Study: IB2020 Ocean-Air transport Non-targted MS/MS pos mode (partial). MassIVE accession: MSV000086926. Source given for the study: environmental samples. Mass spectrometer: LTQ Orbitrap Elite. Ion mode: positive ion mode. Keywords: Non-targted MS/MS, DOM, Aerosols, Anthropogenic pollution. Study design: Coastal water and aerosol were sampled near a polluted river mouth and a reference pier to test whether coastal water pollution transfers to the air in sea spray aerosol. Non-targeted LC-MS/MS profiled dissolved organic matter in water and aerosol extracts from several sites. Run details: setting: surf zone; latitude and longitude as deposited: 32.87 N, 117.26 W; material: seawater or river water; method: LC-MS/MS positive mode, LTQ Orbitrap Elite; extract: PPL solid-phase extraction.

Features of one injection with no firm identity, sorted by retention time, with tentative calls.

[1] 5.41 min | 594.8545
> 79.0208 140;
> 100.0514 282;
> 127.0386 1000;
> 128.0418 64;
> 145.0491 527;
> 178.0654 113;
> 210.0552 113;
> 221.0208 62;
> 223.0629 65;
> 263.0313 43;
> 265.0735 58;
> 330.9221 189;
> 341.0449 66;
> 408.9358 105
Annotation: Small ions: 145.0491 C6H9O4+, 127.0386 C6H7O3+.

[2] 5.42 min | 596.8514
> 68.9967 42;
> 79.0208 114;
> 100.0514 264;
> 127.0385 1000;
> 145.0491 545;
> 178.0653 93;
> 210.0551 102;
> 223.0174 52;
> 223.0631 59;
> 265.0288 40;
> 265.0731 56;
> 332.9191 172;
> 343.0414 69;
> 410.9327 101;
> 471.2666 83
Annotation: Small ions: 145.0491 C6H9O4+, 127.0385 C6H7O3+.

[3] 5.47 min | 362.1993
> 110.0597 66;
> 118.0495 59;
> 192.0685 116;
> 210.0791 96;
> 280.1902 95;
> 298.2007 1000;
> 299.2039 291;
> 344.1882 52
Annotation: Best ion formula, uncertain: C17H32NO5S+. A better scan would help confirm this. Estimated probability 0.79.
Assigned peaks: 110.0597: C6H8NO+ | 118.0495: C4H8NO3+ | 192.0685: C7H14NO3S+ | 210.0791: C7H16NO4S+ | 280.1902: C16H26NO3+ | 298.2007: C16H28NO4+ | 344.1882: C17H30NO4S+

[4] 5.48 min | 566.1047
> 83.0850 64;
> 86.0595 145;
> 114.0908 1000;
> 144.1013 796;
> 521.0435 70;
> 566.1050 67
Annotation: Small ions: 144.1013 C7H14NO2+, 114.0908 C6H12NO+, 86.0595 C4H8NO+, 83.0850 C6H11+.

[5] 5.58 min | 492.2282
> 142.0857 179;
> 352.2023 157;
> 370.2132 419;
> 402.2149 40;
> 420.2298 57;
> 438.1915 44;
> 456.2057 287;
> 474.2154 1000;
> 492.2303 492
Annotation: Precursor loses H2O to 474.2154, 2 H2O to 456.2057. Small ions: 142.0857 C7H12NO2+.

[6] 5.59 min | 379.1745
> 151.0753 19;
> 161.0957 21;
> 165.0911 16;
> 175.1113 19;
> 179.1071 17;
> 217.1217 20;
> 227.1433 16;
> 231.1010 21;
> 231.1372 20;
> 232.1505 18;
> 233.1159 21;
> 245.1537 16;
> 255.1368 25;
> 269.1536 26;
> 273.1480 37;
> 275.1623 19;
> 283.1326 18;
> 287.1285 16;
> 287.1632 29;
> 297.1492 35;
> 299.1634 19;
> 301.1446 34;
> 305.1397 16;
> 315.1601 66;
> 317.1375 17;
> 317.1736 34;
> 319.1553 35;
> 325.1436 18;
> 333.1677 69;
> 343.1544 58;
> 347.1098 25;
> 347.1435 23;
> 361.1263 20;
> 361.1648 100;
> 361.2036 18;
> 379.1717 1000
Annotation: Likely formula C20H26O7 ([M+H]+, ion C20H27O7+).

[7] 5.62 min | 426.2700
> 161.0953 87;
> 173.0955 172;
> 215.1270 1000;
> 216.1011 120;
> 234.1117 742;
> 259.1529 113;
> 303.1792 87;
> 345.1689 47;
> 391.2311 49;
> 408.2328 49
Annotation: Best ion formula, uncertain: C19H40NO9+. Estimated probability 0.83.
Assigned peaks: 161.0953: C11H13O+ | 173.0955: C12H13O+ | 215.1270: C11H19O4+ | 216.1011: C13H14NO2+ | 234.1117: C13H16NO3+ | 391.2311: C19H35O8+

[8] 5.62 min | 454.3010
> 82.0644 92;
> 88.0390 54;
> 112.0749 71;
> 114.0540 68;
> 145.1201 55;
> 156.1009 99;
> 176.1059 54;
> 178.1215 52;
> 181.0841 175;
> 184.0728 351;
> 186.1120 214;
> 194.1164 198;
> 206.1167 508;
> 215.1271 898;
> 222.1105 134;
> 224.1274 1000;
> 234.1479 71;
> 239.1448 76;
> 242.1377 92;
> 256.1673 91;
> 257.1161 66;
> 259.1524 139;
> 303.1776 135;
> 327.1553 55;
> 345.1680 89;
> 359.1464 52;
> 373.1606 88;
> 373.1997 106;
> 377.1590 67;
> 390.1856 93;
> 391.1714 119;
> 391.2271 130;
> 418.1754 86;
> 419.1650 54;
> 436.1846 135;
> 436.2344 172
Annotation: Formula candidates: C21H44NO9+ (score 0.66, explains 56%). Under C21H44NO9+: peaks explained: 242.1377 C12H20NO4+, 234.1479 C14H20NO2+, 224.1274 C12H18NO3+, 215.1271 C11H19O4+, 206.1167 C12H16NO2+, 194.1164 C11H16NO2+, 186.1120 C9H16NO3+, 178.1215 C11H16NO+, 176.1059 C11H14NO+, 156.1009 C8H14NO2+.

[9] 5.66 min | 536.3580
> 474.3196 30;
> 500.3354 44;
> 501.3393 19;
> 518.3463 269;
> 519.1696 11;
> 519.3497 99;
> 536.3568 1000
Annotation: Best ion formula, uncertain: C30H50NO7+. Estimated probability 0.83.
Assigned peaks: 474.3196: C28H44NO5+ | 500.3354: C30H46NO5+ | 518.3463: C30H48NO6+ | 536.3568: precursor

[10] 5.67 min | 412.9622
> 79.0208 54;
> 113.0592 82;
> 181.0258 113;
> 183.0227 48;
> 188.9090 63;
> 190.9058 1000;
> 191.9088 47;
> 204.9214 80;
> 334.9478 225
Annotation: Reads as inorganic or metal-containing ion. Estimated probability 0.80.

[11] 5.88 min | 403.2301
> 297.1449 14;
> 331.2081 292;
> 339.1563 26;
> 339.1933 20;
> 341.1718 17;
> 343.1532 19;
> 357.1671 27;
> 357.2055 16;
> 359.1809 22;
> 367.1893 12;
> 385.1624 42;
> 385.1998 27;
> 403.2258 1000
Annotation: Formula candidates: C24H35O3S+ (score 0.08, explains 30%).

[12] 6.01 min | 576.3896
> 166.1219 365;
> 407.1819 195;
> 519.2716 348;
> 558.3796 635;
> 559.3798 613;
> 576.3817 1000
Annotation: Best ion formula, uncertain: C33H54NO7+. A better scan would help confirm this.

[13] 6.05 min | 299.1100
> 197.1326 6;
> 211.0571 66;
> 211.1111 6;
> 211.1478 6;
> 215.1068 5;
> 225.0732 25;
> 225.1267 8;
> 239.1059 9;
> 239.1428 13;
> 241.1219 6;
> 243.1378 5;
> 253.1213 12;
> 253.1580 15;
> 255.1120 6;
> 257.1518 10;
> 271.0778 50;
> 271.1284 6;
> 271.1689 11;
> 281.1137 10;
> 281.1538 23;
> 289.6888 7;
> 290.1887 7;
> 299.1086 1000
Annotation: [M+Na]+ of C12H20O7; a weak lead is Triethyl citrate, CCOC(=O)CC(O)(CC(=O)OCC)C(=O)OCC or something close to it. Estimated probability 0.60.
Assigned peaks: 211.0571: C8H12NaO5+ | 225.0732: C9H14NaO5+ | 271.0778: C10H16NaO7+ | 299.1086: precursor
Possible structures for C12H20O7 [M+Na]+ (probability): Triethyl citrate, CCOC(=O)CC(O)(CC(=O)OCC)C(=O)OCC: 39% | something else: 61%

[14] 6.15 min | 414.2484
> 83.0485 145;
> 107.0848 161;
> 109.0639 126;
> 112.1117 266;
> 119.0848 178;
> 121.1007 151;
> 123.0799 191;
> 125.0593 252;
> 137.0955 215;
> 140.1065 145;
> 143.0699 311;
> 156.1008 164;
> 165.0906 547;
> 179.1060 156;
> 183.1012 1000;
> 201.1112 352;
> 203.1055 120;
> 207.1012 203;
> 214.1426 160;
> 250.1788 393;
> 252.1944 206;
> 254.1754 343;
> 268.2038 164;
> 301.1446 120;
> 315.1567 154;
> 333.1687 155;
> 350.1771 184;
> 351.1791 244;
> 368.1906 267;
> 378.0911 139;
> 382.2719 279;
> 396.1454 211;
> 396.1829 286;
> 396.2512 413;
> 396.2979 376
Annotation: Best ion formula, uncertain: C21H36NO7+. Estimated probability 0.63.
Assigned peaks: 83.0485: C5H7O+ | 107.0848: C8H11+ | 109.0639: C7H9O+ | 112.1117: C7H14N+ | 119.0848: C9H11+ | 121.1007: C9H13+ | 123.0799: C8H11O+ | 125.0593: C7H9O2+ | 137.0955: C9H13O+ | 140.1065: C8H14NO+ | 143.0699: C7H11O3+ | 156.1008: C8H14NO2+ | 165.0906: C10H13O2+ | 179.1060: C11H15O2+ | 183.1012: C10H15O3+ | 201.1112: C10H17O4+ | 203.1055: C13H15O2+ | 207.1012: C12H15O3+ | 214.1426: C11H20NO3+ | 250.1788: C15H24NO2+ | 252.1944: C15H26NO2+ | 333.1687: C19H25O5+ | 351.1791: C19H27O6+

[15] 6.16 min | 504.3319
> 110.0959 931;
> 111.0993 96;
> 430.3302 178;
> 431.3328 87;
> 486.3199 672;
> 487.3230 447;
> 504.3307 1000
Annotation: Likely formula C29H45NO6 ([M+H]+, ion C29H46NO6+). Estimated probability 0.89.
Assigned peaks: 110.0959: C7H12N+ | 430.3302: C27H44NO3+ | 486.3199: C29H44NO5+ | 504.3307: precursor

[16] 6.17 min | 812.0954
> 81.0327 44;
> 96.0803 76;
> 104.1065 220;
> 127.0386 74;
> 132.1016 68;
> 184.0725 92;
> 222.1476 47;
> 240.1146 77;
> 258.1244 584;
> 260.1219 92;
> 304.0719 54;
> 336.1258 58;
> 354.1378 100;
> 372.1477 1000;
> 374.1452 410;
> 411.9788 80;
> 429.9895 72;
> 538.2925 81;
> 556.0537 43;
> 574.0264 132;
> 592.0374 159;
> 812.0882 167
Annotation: Small ions: 132.1016 C6H14NO2+, 127.0386 C6H7O3+, 104.1065 C5H14NO+, 96.0803 C6H10N+.
